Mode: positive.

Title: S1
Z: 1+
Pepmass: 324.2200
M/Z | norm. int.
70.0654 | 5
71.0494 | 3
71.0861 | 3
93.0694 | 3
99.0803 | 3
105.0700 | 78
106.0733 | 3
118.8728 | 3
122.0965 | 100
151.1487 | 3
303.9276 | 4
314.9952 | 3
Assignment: Small ions: 122.0965 C8H12N+, 105.0700 C8H9+. Ranked ion formulas (unconfirmed): C15H34NO4S+, score 0.33. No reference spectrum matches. Elutes at 0.8 min.

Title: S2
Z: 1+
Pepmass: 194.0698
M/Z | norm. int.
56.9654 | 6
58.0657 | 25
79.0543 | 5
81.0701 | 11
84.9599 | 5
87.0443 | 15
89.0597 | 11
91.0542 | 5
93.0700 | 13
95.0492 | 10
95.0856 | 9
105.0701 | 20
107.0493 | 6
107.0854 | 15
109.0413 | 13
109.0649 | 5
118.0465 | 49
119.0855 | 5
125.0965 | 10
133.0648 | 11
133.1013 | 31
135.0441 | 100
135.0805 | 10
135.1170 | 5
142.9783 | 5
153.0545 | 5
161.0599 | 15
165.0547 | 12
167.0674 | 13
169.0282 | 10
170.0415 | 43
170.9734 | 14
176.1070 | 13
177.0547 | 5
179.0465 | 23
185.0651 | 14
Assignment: Small ions: 91.0542 C7H7+, 89.0597 C4H9O2+, 87.0443 C4H7O2+, 58.0657 C3H8N+. Formula: undetermined. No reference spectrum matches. Elutes at 1.0 min.

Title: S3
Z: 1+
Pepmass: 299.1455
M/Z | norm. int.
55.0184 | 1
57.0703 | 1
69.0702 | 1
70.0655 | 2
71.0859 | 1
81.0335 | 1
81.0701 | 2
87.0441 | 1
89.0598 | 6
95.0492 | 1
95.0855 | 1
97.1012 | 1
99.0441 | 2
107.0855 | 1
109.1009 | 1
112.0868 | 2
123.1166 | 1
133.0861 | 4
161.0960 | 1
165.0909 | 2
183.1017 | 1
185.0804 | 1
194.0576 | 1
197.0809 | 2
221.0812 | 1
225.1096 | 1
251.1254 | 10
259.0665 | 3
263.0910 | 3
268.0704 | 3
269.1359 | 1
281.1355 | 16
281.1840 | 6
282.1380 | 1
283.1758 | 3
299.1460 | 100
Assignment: Neutral losses: H2O to 281.1355. Ranked ion formulas (unconfirmed): C11H19N6O4+, score 0.53. The first would be C11H18N6O4 as [M+H]+. If C11H19N6O4+: fragments: 281.1355 C11H17N6O3+, 269.1359 C10H17N6O3+, 251.1254 C10H15N6O2+, 225.1096 C8H13N6O2+, 112.0868 C5H10N3+, 99.0441 C5H7O2+, 97.1012 C7H13+, 95.0855 C7H11+, 95.0492 C6H7O+, 89.0598 C4H9O2+, 87.0441 C4H7O2+, 81.0701 C6H9+, 81.0335 C5H5O+, 71.0859 C5H11+, 70.0655 C4H8N+, 69.0702 C5H9+, 57.0703 C4H9+, 55.0184 C3H3O+. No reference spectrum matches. Elutes at 1.6 min.

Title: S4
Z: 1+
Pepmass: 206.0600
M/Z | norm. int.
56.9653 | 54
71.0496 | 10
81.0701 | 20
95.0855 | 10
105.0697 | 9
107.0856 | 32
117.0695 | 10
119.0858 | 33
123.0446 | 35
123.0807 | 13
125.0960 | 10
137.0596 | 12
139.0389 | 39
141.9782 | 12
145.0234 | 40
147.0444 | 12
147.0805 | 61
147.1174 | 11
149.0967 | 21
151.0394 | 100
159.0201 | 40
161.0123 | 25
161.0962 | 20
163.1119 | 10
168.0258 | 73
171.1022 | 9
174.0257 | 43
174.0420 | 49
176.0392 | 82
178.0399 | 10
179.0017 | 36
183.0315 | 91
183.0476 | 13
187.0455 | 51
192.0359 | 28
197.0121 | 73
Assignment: Small ions: 81.0701 C6H9+, 71.0496 C4H7O+. Formula: undetermined. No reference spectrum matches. Elutes at 1.7 min.

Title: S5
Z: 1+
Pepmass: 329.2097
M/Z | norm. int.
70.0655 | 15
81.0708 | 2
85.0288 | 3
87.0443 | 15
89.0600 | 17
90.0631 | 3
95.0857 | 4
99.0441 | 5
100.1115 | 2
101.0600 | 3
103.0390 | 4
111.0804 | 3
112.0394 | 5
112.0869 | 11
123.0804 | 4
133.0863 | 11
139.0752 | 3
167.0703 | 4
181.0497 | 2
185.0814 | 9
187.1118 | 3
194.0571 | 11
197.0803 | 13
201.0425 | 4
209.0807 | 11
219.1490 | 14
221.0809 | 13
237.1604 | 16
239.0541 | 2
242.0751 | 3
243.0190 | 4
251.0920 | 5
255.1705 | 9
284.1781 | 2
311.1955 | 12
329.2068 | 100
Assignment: Small ions: 112.0869 C5H10N3+, 112.0394 C5H6NO2+, 111.0804 C7H11O+, 103.0390 C4H7O3+, 101.0600 C5H9O2+, 100.1115 C6H14N+, 99.0441 C5H7O2+, 95.0857 C7H11+, 89.0600 C4H9O2+, 87.0443 C4H7O2+, 85.0288 C4H5O2+, 70.0655 C4H8N+. Possible markers: 89.0600 (polyethylene glycol unit), 70.0655 (proline immonium). Formula: undetermined. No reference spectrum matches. Elutes at 1.7 min.

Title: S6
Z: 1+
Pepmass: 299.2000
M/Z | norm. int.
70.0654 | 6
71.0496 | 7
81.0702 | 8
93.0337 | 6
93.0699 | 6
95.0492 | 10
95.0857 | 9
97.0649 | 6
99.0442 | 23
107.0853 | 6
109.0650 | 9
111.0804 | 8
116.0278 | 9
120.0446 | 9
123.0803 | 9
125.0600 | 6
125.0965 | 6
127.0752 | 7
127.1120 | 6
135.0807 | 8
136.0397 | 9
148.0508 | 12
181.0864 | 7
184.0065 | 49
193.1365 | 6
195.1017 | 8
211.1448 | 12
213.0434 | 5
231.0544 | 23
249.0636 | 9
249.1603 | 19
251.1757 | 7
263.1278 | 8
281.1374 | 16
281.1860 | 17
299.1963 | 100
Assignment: Small ions: 135.0807 C9H11O+, 127.1120 C8H15O+, 125.0600 C7H9O2+, 111.0804 C7H11O+, 109.0650 C7H9O+, 107.0853 C8H11+, 99.0442 C5H7O2+, 97.0649 C6H9O+, 95.0857 C7H11+, 95.0492 C6H7O+, 93.0699 C7H9+, 93.0337 C6H5O+, 81.0702 C6H9+, 71.0496 C4H7O+, 70.0654 C4H8N+. Formula: undetermined. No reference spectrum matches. Elutes at 2.3 min.

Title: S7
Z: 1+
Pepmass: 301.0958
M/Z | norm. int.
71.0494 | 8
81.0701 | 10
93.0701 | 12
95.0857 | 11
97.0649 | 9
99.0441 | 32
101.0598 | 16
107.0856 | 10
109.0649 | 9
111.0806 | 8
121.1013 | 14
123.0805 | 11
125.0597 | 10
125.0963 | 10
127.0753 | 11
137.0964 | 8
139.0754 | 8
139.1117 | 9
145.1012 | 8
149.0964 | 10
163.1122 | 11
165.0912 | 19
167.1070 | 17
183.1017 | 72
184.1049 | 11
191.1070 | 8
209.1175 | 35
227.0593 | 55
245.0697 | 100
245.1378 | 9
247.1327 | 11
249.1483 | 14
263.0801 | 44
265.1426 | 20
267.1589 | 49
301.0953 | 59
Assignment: Small ions: 163.1122 C11H15O+, 149.0964 C10H13O+, 145.1012 C11H13+, 137.0964 C9H13O+, 127.0753 C7H11O2+, 125.0597 C7H9O2+, 111.0806 C7H11O+, 109.0649 C7H9O+, 107.0856 C8H11+, 101.0598 C5H9O2+, 99.0441 C5H7O2+, 97.0649 C6H9O+, 95.0857 C7H11+, 93.0701 C7H9+, 81.0701 C6H9+, 71.0494 C4H7O+. Formula: undetermined. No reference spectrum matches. Elutes at 2.6 min.

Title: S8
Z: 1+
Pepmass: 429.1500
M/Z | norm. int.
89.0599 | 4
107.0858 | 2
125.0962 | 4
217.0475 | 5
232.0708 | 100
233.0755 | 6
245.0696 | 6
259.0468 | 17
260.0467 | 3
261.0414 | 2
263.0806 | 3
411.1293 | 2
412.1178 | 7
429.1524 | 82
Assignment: Tentatively COc1cc(C(O)C(CO)Oc2c(OC)cc(C=CCO)cc2OC)ccc1O (C21H26O8, [M+Na]+). Elutes at 2.8 min.
Annotated peaks: 429.1524 C21H26NaO8+ precursor; 232.0708 C11H13NaO4+•; 217.0475 C10H10NaO4+
Structure candidates for C21H26O8 [M+Na]+, most likely first: COc1cc(C(O)C(CO)Oc2c(OC)cc(C=CCO)cc2OC)ccc1O 55%; COc1ccc(C(O)C(CO)Oc2c(OC)cc(C=CCO)cc2OC)cc1O 4%; none of these 41%

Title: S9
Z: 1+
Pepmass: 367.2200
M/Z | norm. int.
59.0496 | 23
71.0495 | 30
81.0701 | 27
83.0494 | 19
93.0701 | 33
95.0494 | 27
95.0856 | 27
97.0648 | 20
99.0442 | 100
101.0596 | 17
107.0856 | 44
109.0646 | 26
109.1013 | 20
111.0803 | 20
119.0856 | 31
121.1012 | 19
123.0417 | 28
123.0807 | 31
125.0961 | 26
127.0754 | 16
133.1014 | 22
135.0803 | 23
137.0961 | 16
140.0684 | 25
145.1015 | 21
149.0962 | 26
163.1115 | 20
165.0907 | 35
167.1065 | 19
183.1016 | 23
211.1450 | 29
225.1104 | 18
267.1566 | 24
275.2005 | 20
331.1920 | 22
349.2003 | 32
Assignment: Small ions: 149.0962 C10H13O+, 145.1015 C11H13+, 137.0961 C9H13O+, 127.0754 C7H11O2+, 119.0856 C9H11+, 109.1013 C8H13+, 107.0856 C8H11+, 101.0596 C5H9O2+, 99.0442 C5H7O2+, 97.0648 C6H9O+, 95.0856 C7H11+, 95.0494 C6H7O+, 93.0701 C7H9+, 83.0494 C5H7O+, 81.0701 C6H9+, 71.0495 C4H7O+, 59.0496 C3H7O+. Formula: undetermined. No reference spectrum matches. Elutes at 3.4 min.

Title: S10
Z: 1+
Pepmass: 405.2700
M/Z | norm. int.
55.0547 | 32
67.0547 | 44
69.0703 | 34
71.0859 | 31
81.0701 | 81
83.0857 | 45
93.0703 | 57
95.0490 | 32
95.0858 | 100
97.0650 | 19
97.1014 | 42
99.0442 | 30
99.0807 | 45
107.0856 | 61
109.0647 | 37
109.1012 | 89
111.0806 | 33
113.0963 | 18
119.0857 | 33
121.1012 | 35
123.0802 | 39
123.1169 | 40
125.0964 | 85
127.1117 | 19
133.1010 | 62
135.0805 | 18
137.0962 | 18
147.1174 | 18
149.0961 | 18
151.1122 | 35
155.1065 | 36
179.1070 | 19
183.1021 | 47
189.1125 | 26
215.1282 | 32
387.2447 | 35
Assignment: Small ions: 151.1122 C10H15O+, 147.1174 C11H15+, 137.0962 C9H13O+, 135.0805 C9H11O+, 127.1117 C8H15O+, 123.1169 C9H15+, 119.0857 C9H11+, 113.0963 C7H13O+, 111.0806 C7H11O+, 109.1012 C8H13+, 107.0856 C8H11+, 99.0807 C6H11O+, 99.0442 C5H7O2+, 97.1014 C7H13+, 97.0650 C6H9O+, 95.0858 C7H11+, 93.0703 C7H9+, 83.0857 C6H11+, 81.0701 C6H9+, 71.0859 C5H11+, 69.0703 C5H9+, 67.0547 C5H7+, 55.0547 C4H7+. Ranked ion formulas (unconfirmed): C18H37N4O6+, score 0.10. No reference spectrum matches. Elutes at 4.3 min.

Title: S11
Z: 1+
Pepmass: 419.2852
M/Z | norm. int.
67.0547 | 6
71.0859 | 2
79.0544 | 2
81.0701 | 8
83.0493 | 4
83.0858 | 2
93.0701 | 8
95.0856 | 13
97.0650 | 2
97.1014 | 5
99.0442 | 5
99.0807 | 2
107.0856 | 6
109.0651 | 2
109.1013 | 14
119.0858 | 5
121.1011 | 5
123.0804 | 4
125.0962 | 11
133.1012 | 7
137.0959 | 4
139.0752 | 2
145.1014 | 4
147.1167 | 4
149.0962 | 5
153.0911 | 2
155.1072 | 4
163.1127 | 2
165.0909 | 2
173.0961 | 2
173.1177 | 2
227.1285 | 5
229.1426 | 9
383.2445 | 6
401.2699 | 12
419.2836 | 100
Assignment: Small ions: 173.1177 C9H17O3+, 155.1072 C9H15O2+, 149.0962 C10H13O+, 147.1167 C11H15+, 145.1014 C11H13+, 119.0858 C9H11+, 109.1013 C8H13+, 109.0651 C7H9O+, 107.0856 C8H11+, 99.0807 C6H11O+, 99.0442 C5H7O2+, 97.1014 C7H13+, 97.0650 C6H9O+, 95.0856 C7H11+, 93.0701 C7H9+, 83.0858 C6H11+, 83.0493 C5H7O+, 81.0701 C6H9+, 79.0544 C6H7+, 71.0859 C5H11+, 67.0547 C5H7+. Formula: undetermined. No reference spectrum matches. Elutes at 4.5 min.

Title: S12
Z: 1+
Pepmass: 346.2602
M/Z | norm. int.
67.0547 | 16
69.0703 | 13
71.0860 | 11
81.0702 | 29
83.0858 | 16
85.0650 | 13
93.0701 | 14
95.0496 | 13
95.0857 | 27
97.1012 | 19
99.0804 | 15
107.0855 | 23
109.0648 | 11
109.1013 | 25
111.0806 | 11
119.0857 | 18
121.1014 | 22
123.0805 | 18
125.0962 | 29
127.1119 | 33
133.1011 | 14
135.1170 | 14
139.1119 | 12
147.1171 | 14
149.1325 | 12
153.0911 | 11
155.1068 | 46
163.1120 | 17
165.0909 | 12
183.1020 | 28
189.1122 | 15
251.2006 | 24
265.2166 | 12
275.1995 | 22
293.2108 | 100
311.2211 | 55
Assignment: C18H36NO5+; most likely C18H32O5 as [M+NH4]+. No structure assigned. Elutes at 4.5 min.
Annotated peaks: 311.2211 C18H31O4+; 293.2108 C18H29O3+; 275.1995 C18H27O2+; 265.2166 C17H29O2+; 251.2006 C16H27O2+; 189.1122 C9H17O4+; 183.1020 C10H15O3+; 165.0909 C10H13O2+; 163.1120 C11H15O+; 155.1068 C9H15O2+; 153.0911 C9H13O2+; 149.1325 C11H17+; 147.1171 C11H15+; 139.1119 C9H15O+; 135.1170 C10H15+; 127.1119 C8H15O+; 119.0857 C9H11+; 111.0806 C7H11O+; 109.1013 C8H13+; 109.0648 C7H9O+; 107.0855 C8H11+; 99.0804 C6H11O+; 97.1012 C7H13+; 95.0857 C7H11+; 95.0496 C6H7O+; 93.0701 C7H9+; 85.0650 C5H9O+; 83.0858 C6H11+; 81.0702 C6H9+; 71.0860 C5H11+; 69.0703 C5H9+; 67.0547 C5H7+

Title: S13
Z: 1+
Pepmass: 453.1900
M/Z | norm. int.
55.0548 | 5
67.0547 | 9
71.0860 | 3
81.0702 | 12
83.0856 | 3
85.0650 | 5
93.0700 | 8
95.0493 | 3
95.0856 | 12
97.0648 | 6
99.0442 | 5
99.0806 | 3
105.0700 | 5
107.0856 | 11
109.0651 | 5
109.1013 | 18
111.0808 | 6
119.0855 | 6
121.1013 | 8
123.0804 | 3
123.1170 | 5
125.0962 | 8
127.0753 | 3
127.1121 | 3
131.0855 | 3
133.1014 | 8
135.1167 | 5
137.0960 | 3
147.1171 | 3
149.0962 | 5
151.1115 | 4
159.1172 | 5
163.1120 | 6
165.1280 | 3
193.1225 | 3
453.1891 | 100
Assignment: Tentative composition C24H30NaO7+. This ion alone may not settle the call. Elutes at 4.6 min.
Annotated peaks: 453.1891 C24H30NaO7+ precursor; 193.1225 C12H17O2+; 165.1280 C11H17O+; 163.1120 C11H15O+; 159.1172 C12H15+; 151.1115 C10H15O+; 149.0962 C10H13O+; 147.1171 C11H15+; 137.0960 C9H13O+; 135.1167 C10H15+; 131.0855 C10H11+; 127.1121 C8H15O+; 127.0753 C7H11O2+; 123.1170 C9H15+; 119.0855 C9H11+; 111.0808 C7H11O+; 109.1013 C8H13+; 109.0651 C7H9O+; 107.0856 C8H11+; 105.0700 C8H9+; 99.0806 C6H11O+; 99.0442 C5H7O2+; 97.0648 C6H9O+; 95.0856 C7H11+; 95.0493 C6H7O+; 93.0700 C7H9+; 85.0650 C5H9O+; 83.0856 C6H11+; 81.0702 C6H9+; 71.0860 C5H11+; 67.0547 C5H7+; 55.0548 C4H7+

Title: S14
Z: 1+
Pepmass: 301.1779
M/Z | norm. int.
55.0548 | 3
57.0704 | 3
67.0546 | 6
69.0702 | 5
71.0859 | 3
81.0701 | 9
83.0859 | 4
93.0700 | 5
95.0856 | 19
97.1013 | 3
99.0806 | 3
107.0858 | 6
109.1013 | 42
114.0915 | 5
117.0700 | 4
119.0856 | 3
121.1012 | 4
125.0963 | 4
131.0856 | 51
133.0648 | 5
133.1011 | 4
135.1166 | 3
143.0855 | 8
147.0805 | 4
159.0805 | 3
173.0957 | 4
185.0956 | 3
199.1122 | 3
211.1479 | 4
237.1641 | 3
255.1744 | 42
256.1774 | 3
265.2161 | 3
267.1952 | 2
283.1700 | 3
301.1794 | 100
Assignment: [M+H]+ of C19H24O3; a weak lead is Angustanoic acid G, CC(=O)c1ccc2c(c1)CCC1C(C)(C(=O)O)CCCC21C or something close to it. Elutes at 4.8 min.
Annotated peaks: 301.1794 C19H25O3+ precursor; 283.1700 C19H23O2+; 255.1744 C18H23O+; 237.1641 C18H21+; 211.1479 C16H19+; 199.1122 C14H15O+; 185.0956 C13H13O+; 173.0957 C12H13O+; 159.0805 C11H11O+; 147.0805 C10H11O+; 143.0855 C11H11+; 135.1166 C10H15+; 133.0648 C9H9O+; 131.0856 C10H11+; 119.0856 C9H11+; 117.0700 C9H9+; 109.1013 C8H13+; 107.0858 C8H11+; 99.0806 C6H11O+; 97.1013 C7H13+; 95.0856 C7H11+; 93.0700 C7H9+; 83.0859 C6H11+; 81.0701 C6H9+; 71.0859 C5H11+; 69.0702 C5H9+; 67.0546 C5H7+; 57.0704 C4H9+; 55.0548 C4H7+
Structure candidates for C19H24O3 [M+H]+, most likely first: Angustanoic acid G, CC(=O)c1ccc2c(c1)CCC1C(C)(C(=O)O)CCCC21C 38%; none of these 62%

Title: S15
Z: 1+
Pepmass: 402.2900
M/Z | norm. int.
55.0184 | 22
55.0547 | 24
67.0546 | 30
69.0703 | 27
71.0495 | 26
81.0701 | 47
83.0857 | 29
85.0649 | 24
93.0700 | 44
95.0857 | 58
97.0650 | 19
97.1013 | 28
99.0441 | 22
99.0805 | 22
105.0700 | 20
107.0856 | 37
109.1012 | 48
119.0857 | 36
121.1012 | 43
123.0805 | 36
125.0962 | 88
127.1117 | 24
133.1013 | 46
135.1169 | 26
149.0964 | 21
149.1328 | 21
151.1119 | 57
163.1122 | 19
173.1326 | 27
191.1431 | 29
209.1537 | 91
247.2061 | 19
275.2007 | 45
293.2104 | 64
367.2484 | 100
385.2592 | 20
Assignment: Small ions: 173.1326 C13H17+, 163.1122 C11H15O+, 151.1119 C10H15O+, 149.1328 C11H17+, 149.0964 C10H13O+, 135.1169 C10H15+, 119.0857 C9H11+, 109.1012 C8H13+, 107.0856 C8H11+, 105.0700 C8H9+, 99.0805 C6H11O+, 99.0441 C5H7O2+, 97.1013 C7H13+, 97.0650 C6H9O+, 95.0857 C7H11+, 93.0700 C7H9+, 85.0649 C5H9O+, 83.0857 C6H11+, 81.0701 C6H9+, 71.0495 C4H7O+, 69.0703 C5H9+, 67.0546 C5H7+, 55.0547 C4H7+, 55.0184 C3H3O+. Formula: undetermined. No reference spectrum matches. Elutes at 5.0 min.

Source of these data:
Organism: Homo sapiens
Mass spectrometer: Q Exactive
Sample: clinical group: healthy; material: anal region; method: C18 positive ESI, Q Exactive; extract: ethanol-water (9:1)
Dataset: Amerindians UrbanizationGradient
Tags: feces, urine, skin, urban
